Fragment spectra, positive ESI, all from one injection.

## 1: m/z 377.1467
377.145,100 (C17H21N4O6+ (precursor)); 70.066,72 (C4H8N+); 243.087,63; 72.081,54 (C4H10N+); 86.097,43 (C5H12N+); 84.081,34 (C5H10N+); 120.081,31 (C8H10N+); 172.087,26 (C10H10N3+); 110.071,22 (C5H8N3+); 129.102,18 (C6H13N2O+); 69.034,15 (C4H5O+); 216.077,15 (C11H10N3O2+ (C6H11NO4 lost)); 84.045,11 (C4H6NO+); 57.034,9 (C3H5O+); 214.118,8; 244.091,8; 283.153,7; 81.034,7 (C5H5O+); 56.050,7 (C3H6N+); 55.055,6 (C4H7+); 74.061,6 (C3H8NO+); 201.123,6 (C9H17N2O3+ (C8H4N2O3 lost)); 76.040,6 (C2H6NO2+); 137.046,6 (C5H5N4O+); 99.044,6 (C5H7O2+); 191.106,6 (C12H15O2+ (C5H6N4O4 lost)); 91.055,6 (C7H7+); 116.071,6 (C5H10NO2+)
What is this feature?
[M+H]+ of C17H20N4O6, probably Riboflavin, Cc1cc2nc3c(=O)[nH]c(=O)nc-3n(CC(O)C(O)C(O)CO)c2cc1C. Class: Pteridines and derivatives. Eluted at 134 s.
Ranked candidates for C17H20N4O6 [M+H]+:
  Riboflavin, Cc1cc2nc3c(=O)[nH]c(=O)nc-3n(CC(O)C(O)C(O)CO)c2cc1C: 0.86
  none of these: 0.14

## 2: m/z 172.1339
86.097,100 (C5H12N+ (C4H6O2 lost)); 154.122,35 (C9H16NO+ (H2O lost)); 72.045,30 (C3H6NO+ (C6H12O lost)); 148.977,26; 89.071,24; 130.966,23; 128.107,22 (C7H14NO+ (C2H4O lost)); 122.019,22; 56.050,21 (C3H6N+ (C6H12O2 lost)); 126.091,21 (C7H12NO+ (C2H6O lost)); 150.014,21; 109.101,20 (C8H13+ (CH5NO2 lost)); 84.045,20 (C4H6NO+ (C5H12O lost)); 67.055,19 (C5H7+ (C4H11NO2 lost)); 69.070,17 (C5H9+ (C4H9NO2 lost)); 172.133,17 (C9H18NO2+ (precursor)); 55.055,17 (C4H7+ (C5H11NO2 lost)); 97.065,16 (C6H9O+ (C3H9NO lost)); 132.102,16 (C6H14NO2+ (C3H4 lost)); 79.055,15 (C6H7+ (C3H11NO2 lost)); 72.081,14 (C4H10N+ (C5H8O2 lost)); 111.044,14; 89.940,13; 83.086,12 (C6H11+ (C3H7NO2 lost)); 107.951,11; 125.060,11; 95.086,10 (C7H11+ (C2H7NO2 lost)); 130.050,10
Identity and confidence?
Ion formula probably C9H18NO2+. Eluted at 138 s.

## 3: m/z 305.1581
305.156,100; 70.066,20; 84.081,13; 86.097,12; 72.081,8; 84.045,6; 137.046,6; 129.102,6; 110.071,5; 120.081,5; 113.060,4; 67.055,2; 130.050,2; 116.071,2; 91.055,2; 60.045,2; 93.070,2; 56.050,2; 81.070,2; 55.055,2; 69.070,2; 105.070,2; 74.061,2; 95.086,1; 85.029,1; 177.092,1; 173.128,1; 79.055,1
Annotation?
Low-mass fragments fit 130.050 C5H8NO3+, 129.102 C6H13N2O+, 120.081 C8H10N+, 116.071 C5H10NO2+, 113.060 C6H9O2+, 110.071 C5H8N3+, 105.070 C8H9+, 95.086 C7H11+, 93.070 C7H9+, 91.055 C7H7+, 86.097 C5H12N+, 85.029 C4H5O2+, 84.081 C5H10N+, 84.045 C4H6NO+, 81.070 C6H9+, 79.055 C6H7+, 74.061 C3H8NO+, 72.081 C4H10N+, 70.066 C4H8N+, 69.070 C5H9+, 67.055 C5H7+, 60.045 C2H6NO+, 56.050 C3H6N+, 55.055 C4H7+. Possible markers: 120.081 (phenylalanine immonium), 110.071 (histidine immonium), 86.097 (leucine or isoleucine immonium). No confident formula. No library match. Eluted at 130 s.

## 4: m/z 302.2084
72.081,100 (C4H10N+); 86.097,69 (C5H12N+); 70.066,58 (C4H8N+); 76.040,51 (C2H6NO2+); 84.081,36 (C5H10N+); 143.118,35 (C7H15N2O+ (C7H13NO3 lost)); 171.113,35 (C8H15N2O2+ (C6H13NO2 lost)); 81.070,33 (C6H9+); 85.029,20 (C4H5O2+); 85.065,19 (C5H9O+); 99.081,19 (C6H11O+); 120.081,17 (C8H10N+ (C6H18N2O4 lost)); 191.107,17 (C12H15O2+ (C2H13N3O2 lost)); 159.091,16 (C10H11N2+ (C4H17NO4 lost)); 55.055,16 (C4H7+); 132.102,16 (C6H14NO2+ (C8H14N2O2 lost)); 84.045,15 (C4H6NO+); 110.072,15 (C5H8N3+ (C9H20O4 lost)); 129.102,13 (C6H13N2O+ (C8H15NO3 lost)); 146.117,12 (C7H16NO2+ (C7H12N2O2 lost)); 67.055,12 (C5H7+); 91.055,12 (C7H7+); 79.055,10 (C6H7+); 113.060,10 (C6H9O2+ (C8H19N3O2 lost)); 188.070,9; 203.139,9 (C9H19N2O3+ (C5H9NO lost)); 93.070,9 (C7H9+); 69.070,9 (C5H9+)
What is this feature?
Ion formula probably C14H28N3O4+. A better scan would help confirm this. Eluted at 136 s.
Ranked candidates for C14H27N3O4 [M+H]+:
  Ala-Val-Ile, CCC(C)C(NC(=O)C(NC(=O)C(C)N)C(C)C)C(=O)O: 0.09
  Ala-Val-Leu, CC(C)CC(NC(=O)C(NC(=O)C(C)N)C(C)C)C(=O)O: 0.07
  none of these: 0.84

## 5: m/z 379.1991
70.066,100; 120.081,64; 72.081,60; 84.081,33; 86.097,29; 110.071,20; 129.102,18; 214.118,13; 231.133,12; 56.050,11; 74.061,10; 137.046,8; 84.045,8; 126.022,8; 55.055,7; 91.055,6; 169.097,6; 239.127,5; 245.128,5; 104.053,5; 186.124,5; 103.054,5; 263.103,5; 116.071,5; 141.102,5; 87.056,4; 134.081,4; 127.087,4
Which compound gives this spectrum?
Low-mass fragments fit 129.102 C6H13N2O+, 120.081 C8H10N+, 110.071 C5H8N3+, 103.054 C8H7+, 91.055 C7H7+, 86.097 C5H12N+, 84.081 C5H10N+, 84.045 C4H6NO+, 74.061 C3H8NO+, 72.081 C4H10N+, 70.066 C4H8N+, 56.050 C3H6N+, 55.055 C4H7+. Possible markers: 120.081 (phenylalanine immonium), 110.071 (histidine immonium), 86.097 (leucine or isoleucine immonium). No confident formula. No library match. Eluted at 136 s.

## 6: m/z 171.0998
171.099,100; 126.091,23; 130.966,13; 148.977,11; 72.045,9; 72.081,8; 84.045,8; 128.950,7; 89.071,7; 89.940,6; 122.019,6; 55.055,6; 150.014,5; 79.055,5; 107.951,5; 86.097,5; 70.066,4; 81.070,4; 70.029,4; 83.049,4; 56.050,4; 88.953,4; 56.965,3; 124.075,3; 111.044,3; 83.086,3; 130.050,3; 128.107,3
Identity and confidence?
Ion formula probably C12H12N+. What was isolated is the M+1 isotope of that ion. Eluted at 133 s.

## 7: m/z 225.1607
225.160,100 (C12H21N2O2+ (precursor)); 207.149,67 (C12H19N2O+ (H2O lost)); 96.069,16; 179.154,12 (C11H19N2+ (CH2O2 lost)); 109.029,11 (C6H5O2+ (C6H16N2 lost)); 84.081,11 (C5H10N+ (C7H11NO2 lost)); 67.055,10 (C5H7+ (C7H14N2O2 lost)); 95.061,10 (C5H7N2+ (C7H14O2 lost)); 108.045,9 (C6H6NO+ (C6H15NO lost)); 109.076,9 (C6H9N2+ (C6H12O2 lost)); 208.096,8; 81.070,8 (C6H9+ (C6H12N2O2 lost)); 86.097,8 (C5H12N+ (C7H9NO2 lost)); 208.152,7; 155.975,7; 180.102,7 (C10H14NO2+ (C2H7N lost)); 79.055,7 (C6H7+ (C6H14N2O2 lost)); 182.045,7; 70.066,7 (C4H8N+ (C8H13NO2 lost)); 91.055,6 (C7H7+ (C5H14N2O2 lost)); 109.102,6 (C8H13+ (C4H8N2O2 lost)); 120.081,6 (C8H10N+ (C4H11NO2 lost)); 55.055,6 (C4H7+ (C8H14N2O2 lost)); 95.050,6 (C6H7O+ (C6H14N2O lost)); 200.972,6; 93.070,6 (C7H9+ (C5H12N2O2 lost)); 207.063,5; 105.070,5 (C8H9+ (C4H12N2O2 lost))
What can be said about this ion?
Likely formula C12H20N2O2 ([M+H]+, ion C12H21N2O2+). Eluted at 136 s.

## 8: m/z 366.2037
70.066,100 (C4H8N+); 120.081,83 (C8H10N+); 110.071,73 (C5H8N3+); 72.081,67 (C4H10N+); 86.097,63 (C5H12N+); 84.081,60 (C5H10N+); 173.128,60 (C8H17N2O2+ (C10H11NO3 lost)); 201.123,32 (C9H17N2O3+ (C9H11NO2 lost)); 129.102,29 (C6H13N2O+); 84.045,24 (C4H6NO+); 95.061,24 (C5H7N2+); 74.061,24 (C3H8NO+); 156.077,18 (C6H10N3O2+); 137.046,16; 91.055,15 (C7H7+); 101.071,15 (C4H9N2O+); 79.055,15 (C6H7+); 128.107,14 (C7H14NO+); 55.055,14 (C4H7+); 56.050,14 (C3H6N+); 153.040,14; 366.199,13 (C18H28N3O5+ (precursor)); 81.070,13 (C6H9+); 136.076,13 (C8H10NO+); 67.055,13 (C5H7+); 116.071,12 (C5H10NO2+); 83.061,12 (C4H7N2+); 69.071,11 (C5H9+)
Identity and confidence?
[M+H]+ of C18H27N3O5; a weak lead is Thr-Val-Phe, CC(C)C(NC(=O)C(N)C(C)O)C(=O)NC(Cc1ccccc1)C(=O)O or something close to it. A better scan would help confirm this. Eluted at 137 s.
Ranked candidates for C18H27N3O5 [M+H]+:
  Val-Thr-Phe, CC(C)C(N)C(=O)NC(C(=O)NC(Cc1ccccc1)C(=O)O)C(C)O: 0.19
  Thr-Val-Phe, CC(C)C(NC(=O)C(N)C(C)O)C(=O)NC(Cc1ccccc1)C(=O)O: 0.06
  none of these: 0.75

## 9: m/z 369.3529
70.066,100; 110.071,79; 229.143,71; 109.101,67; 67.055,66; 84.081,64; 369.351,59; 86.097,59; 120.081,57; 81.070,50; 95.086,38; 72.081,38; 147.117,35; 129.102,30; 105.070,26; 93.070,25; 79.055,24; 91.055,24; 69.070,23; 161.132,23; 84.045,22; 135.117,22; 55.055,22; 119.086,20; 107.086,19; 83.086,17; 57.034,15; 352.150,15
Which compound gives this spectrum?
Low-mass fragments fit 161.132 C12H17+, 147.117 C11H15+, 135.117 C10H15+, 120.081 C8H10N+, 119.086 C9H11+, 110.071 C5H8N3+, 109.101 C8H13+, 107.086 C8H11+, 105.070 C8H9+, 95.086 C7H11+, 93.070 C7H9+, 91.055 C7H7+, 86.097 C5H12N+, 84.081 C5H10N+, 84.045 C4H6NO+, 83.086 C6H11+, 81.070 C6H9+, 79.055 C6H7+, 72.081 C4H10N+, 70.066 C4H8N+, 69.070 C5H9+, 67.055 C5H7+, 57.034 C3H5O+, 55.055 C4H7+. Possible markers: 120.081 (phenylalanine immonium), 110.071 (histidine immonium), 91.055 (benzyl or tropylium). No confident formula. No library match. Eluted at 137 s.

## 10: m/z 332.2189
173.128,100 (C8H17N2O2+ (C7H13NO3 lost)); 72.081,81 (C4H10N+); 201.123,71 (C9H17N2O3+ (C6H13NO2 lost)); 74.061,43 (C3H8NO+); 128.107,25 (C7H14NO+); 86.097,22 (C5H12N+); 101.071,19 (C4H9N2O+); 233.149,14; 70.066,13 (C4H8N+); 56.050,9 (C3H6N+); 84.045,9 (C4H6NO+); 132.102,9 (C6H14NO2+); 129.102,8 (C6H13N2O+); 174.132,7; 84.081,7 (C5H10N+); 202.127,6; 55.055,6 (C4H7+); 120.081,6 (C8H10N+); 58.066,5 (C3H8N+); 110.097,4; 110.072,4; 73.085,3; 188.071,3; 155.118,3; 315.136,3; 138.091,3; 187.144,3; 332.218,3 (C15H30N3O5+ (precursor))
What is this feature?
Likely formula C15H29N3O5 ([M+H]+, ion C15H30N3O5+). Eluted at 134 s.
Ranked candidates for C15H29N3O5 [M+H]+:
  Thr-Val-Leu, CC(C)CC(NC(=O)C(NC(=O)C(N)C(C)O)C(C)C)C(=O)O: 0.20
  Thr-Val-Ile, CCC(C)C(NC(=O)C(NC(=O)C(N)C(C)O)C(C)C)C(=O)O: 0.14
  none of these: 0.66

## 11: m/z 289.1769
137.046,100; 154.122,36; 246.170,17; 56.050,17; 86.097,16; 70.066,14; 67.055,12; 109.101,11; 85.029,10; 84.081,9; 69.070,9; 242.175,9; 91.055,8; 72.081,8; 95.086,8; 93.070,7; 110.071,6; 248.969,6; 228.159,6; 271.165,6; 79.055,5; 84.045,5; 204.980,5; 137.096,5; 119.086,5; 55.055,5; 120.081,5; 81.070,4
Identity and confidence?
Low-mass fragments fit 110.071 C5H8N3+, 109.101 C8H13+, 95.086 C7H11+, 93.070 C7H9+, 91.055 C7H7+, 86.097 C5H12N+, 85.029 C4H5O2+, 84.081 C5H10N+, 84.045 C4H6NO+, 79.055 C6H7+, 72.081 C4H10N+, 70.066 C4H8N+, 69.070 C5H9+, 67.055 C5H7+, 56.050 C3H6N+. Possible markers: 86.097 (leucine or isoleucine immonium). Candidate ion formulas, none certain: C14H21N6O+, score 0.17. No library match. Eluted at 138 s.

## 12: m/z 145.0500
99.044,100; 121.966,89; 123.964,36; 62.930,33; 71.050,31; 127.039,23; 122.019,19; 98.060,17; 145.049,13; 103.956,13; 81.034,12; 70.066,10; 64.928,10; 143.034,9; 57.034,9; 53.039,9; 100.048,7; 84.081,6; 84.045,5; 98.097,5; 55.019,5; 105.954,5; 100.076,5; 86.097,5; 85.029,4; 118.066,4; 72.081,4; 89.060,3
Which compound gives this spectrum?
Mass differences fit H2O to 127.039, CH2O2 to 99.044, CH2O2 + H2O to 81.034, C2H2O3 to 71.050. Low-mass fragments fit 127.039 C6H7O3+, 99.044 C5H7O2+, 84.045 C4H6NO+, 81.034 C5H5O+, 71.050 C4H7O+, 57.034 C3H5O+, 53.039 C4H5+. No confident formula. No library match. Eluted at 131 s.

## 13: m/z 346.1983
86.097,100 (C5H12N+); 70.066,76 (C4H8N+); 84.081,67 (C5H10N+); 72.081,61 (C4H10N+); 120.081,26 (C8H10N+); 84.045,25 (C4H6NO+); 136.062,22; 146.117,22 (C7H16NO2+); 110.071,22 (C5H8N3+); 129.102,20 (C6H13N2O+); 91.055,15 (C7H7+); 132.076,14 (C4H10N3O2+); 187.108,13 (C8H15N2O3+ (C7H13NO3 lost)); 130.086,13 (C6H12NO2+); 137.046,12; 116.071,12 (C5H10NO2+); 67.055,12 (C5H7+); 90.055,11 (C3H8NO2+); 102.055,11 (C4H8NO2+); 79.055,11 (C6H7+); 56.050,11 (C3H6N+); 55.055,11 (C4H7+); 93.070,10 (C7H9+); 74.061,10 (C3H8NO+); 81.070,10 (C6H9+); 130.050,10 (C5H8NO3+); 81.034,9 (C5H5O+); 60.045,9 (C2H6NO+)
Which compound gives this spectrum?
Ion formula probably C15H28N3O6+. Eluted at 136 s.

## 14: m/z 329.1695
269.135,100; 72.081,93 (C4H10N+); 70.066,83 (C4H8N+); 86.097,36 (C5H12N+); 171.149,24 (C9H19N2O+ (C6H6O5 lost)); 84.081,22 (C5H10N+); 199.144,18 (C10H19N2O2+ (C5H6O4 lost)); 110.071,16; 120.081,15 (C8H10N+); 169.133,14 (C9H17N2O+ (C6H8O5 lost)); 270.139,14; 197.129,10 (C10H17N2O2+ (C5H8O4 lost)); 84.045,10 (C4H6NO+); 91.055,9 (C7H7+); 55.055,9 (C4H7+); 129.102,8 (C6H13N2O+); 116.071,7 (C5H10NO2+); 136.076,7 (C8H10NO+ (C7H15NO5 lost)); 81.070,7 (C6H9+); 327.140,7; 67.055,7 (C5H7+); 95.086,5 (C7H11+); 79.055,5 (C6H7+); 93.070,5 (C7H9+); 231.170,5 (C11H23N2O3+ (C4H2O3 lost)); 69.071,5 (C5H9+); 137.046,5; 85.029,5 (C4H5O2+)
Which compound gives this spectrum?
Ion formula probably C15H25N2O6+. The call may need more than this one scan. Eluted at 137 s.

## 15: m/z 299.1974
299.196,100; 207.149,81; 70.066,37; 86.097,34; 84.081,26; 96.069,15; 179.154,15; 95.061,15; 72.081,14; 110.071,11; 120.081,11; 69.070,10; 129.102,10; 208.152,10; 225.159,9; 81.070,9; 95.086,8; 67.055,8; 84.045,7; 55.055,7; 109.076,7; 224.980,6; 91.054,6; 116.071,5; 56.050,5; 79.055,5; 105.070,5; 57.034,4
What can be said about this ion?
Candidate ion formulas, none certain: C15H27N2O4+, score 0.65; C16H23N6+, score 0.08. The first would be C15H26N2O4 as [M+H]+. If C15H27N2O4+: fragments: 225.159 C12H21N2O2+, 207.149 C12H19N2O+, 179.154 C11H19N2+, 129.102 C6H13N2O+, 120.081 C8H10N+, 116.071 C5H10NO2+, 109.076 C6H9N2+, 105.070 C8H9+, 95.086 C7H11+, 95.061 C5H7N2+, 91.054 C7H7+, 86.097 C5H12N+, 84.081 C5H10N+, 84.045 C4H6NO+, 81.070 C6H9+, 79.055 C6H7+, 72.081 C4H10N+, 70.066 C4H8N+, 69.070 C5H9+, 67.055 C5H7+, 57.034 C3H5O+, 56.050 C3H6N+, 55.055 C4H7+. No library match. Eluted at 135 s.

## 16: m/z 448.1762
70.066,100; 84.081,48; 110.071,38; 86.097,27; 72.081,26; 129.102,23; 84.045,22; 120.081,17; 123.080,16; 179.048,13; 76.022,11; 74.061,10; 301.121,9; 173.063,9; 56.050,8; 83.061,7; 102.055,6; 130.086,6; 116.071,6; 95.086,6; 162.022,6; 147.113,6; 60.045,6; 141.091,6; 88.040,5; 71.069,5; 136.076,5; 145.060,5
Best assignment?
Low-mass fragments fit 147.113 C6H15N2O2+, 123.080 C8H11O+, 120.081 C8H10N+, 116.071 C5H10NO2+, 110.071 C5H8N3+, 102.055 C4H8NO2+, 95.086 C7H11+, 88.040 C3H6NO2+, 86.097 C5H12N+, 84.081 C5H10N+, 84.045 C4H6NO+, 83.061 C4H7N2+, 74.061 C3H8NO+, 72.081 C4H10N+, 70.066 C4H8N+, 60.045 C2H6NO+, 56.050 C3H6N+. Possible markers: 120.081 (phenylalanine immonium), 110.071 (histidine immonium), 86.097 (leucine or isoleucine immonium). Candidate ion formulas, none certain: C27H22N5O2+, score 0.33. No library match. Eluted at 130 s.

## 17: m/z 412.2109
184.073,100 (C5H15NO4P+); 104.107,57 (C5H14NO+); 86.097,52 (C5H12N+); 412.208,25 (C17H35NO8P+ (precursor)); 70.066,23 (C4H8N+); 125.000,22 (C2H6O4P+); 110.071,15; 84.081,14 (C5H10N+); 153.040,11; 60.081,11 (C3H10N+); 137.046,10 (C4H9O5+); 72.081,9 (C4H10N+); 67.055,8 (C5H7+); 120.081,8 (C8H10N+); 84.045,6 (C4H6NO+); 109.101,6 (C8H13+); 129.102,5; 185.077,5; 79.055,4; 56.050,3; 394.195,3; 71.074,3; 93.070,3; 81.070,3; 98.984,3; 74.061,2; 55.055,2; 91.055,2
Identity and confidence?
A weak lead: LPC 9:1;O, C17H34NO8P, [M+H]+. Eluted at 138 s.

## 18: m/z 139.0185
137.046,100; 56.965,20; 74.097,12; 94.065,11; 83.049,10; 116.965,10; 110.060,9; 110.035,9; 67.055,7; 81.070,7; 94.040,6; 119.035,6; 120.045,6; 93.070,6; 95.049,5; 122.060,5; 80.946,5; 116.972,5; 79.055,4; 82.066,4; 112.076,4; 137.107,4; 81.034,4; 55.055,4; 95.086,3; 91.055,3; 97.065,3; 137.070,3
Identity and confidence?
Reads as inorganic or metal-containing ion. A better scan would help confirm this. Eluted at 137 s.

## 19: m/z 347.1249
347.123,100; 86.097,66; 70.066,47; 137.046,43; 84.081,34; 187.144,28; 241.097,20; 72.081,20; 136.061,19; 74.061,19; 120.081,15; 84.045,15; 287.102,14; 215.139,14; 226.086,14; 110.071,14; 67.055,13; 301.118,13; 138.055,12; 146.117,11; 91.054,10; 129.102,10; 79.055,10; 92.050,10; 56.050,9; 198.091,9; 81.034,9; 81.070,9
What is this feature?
Low-mass fragments fit 138.055 C7H8NO2+, 120.081 C8H10N+, 110.071 C5H8N3+, 92.050 C6H6N+, 91.054 C7H7+, 86.097 C5H12N+, 84.081 C5H10N+, 84.045 C4H6NO+, 81.070 C6H9+, 81.034 C5H5O+, 79.055 C6H7+, 74.061 C3H8NO+, 72.081 C4H10N+, 70.066 C4H8N+, 67.055 C5H7+, 56.050 C3H6N+. Possible markers: 120.081 (phenylalanine immonium), 110.071 (histidine immonium), 91.054 (benzyl or tropylium). No confident formula. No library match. Eluted at 138 s.

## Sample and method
Organism or sample type: Mus musculus
Instrument: Q Exactive Plus
Time: 17 days after infection
Treatment: infected, benznidazole
Method: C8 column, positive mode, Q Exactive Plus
Material: oesophagus
Health: acute Chagas disease
Strain: C3H/HeJ
Title: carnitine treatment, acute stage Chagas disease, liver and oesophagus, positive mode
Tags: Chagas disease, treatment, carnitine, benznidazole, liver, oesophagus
